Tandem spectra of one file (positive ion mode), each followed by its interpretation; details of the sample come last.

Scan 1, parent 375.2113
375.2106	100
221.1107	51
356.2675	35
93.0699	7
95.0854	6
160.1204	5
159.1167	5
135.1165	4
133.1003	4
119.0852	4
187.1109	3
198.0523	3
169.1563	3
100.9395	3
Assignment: Low-mass fragments fit 159.1167 C12H15+, 135.1165 C10H15+, 119.0852 C9H11+, 95.0854 C7H11+, 93.0699 C7H9+. Formula: undetermined. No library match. Eluted at 4.8 min.

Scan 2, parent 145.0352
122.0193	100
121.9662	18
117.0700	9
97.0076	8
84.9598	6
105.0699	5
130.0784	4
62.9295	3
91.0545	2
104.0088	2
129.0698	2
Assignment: Formula: undetermined. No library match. Eluted at 4.7 min.

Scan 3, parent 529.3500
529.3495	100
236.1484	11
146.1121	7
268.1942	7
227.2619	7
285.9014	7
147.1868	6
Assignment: Composition C30H50NaO6+; not identified further. Another ion of the same compound would help confirm this. Eluted at 4.4 min.

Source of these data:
Organism or sample type: Mus musculus
MS platform: Q Exactive
Study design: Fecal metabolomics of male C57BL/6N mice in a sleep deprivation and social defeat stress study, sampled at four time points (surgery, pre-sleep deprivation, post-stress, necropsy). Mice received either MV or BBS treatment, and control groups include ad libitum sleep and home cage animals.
Sleep: ad libitum
Material: stool
Extract: methanol-water (1:1)
Strain: C57BL/6N
Latitude and longitude as deposited: 42.06 N, 87.67 W
Time: surgery
Method: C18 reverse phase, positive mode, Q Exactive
Treatment: MV
Study: ONR Primary - Stool
Tags: sleep, GNPS, ONR, Stool, Metabolomics
Accession: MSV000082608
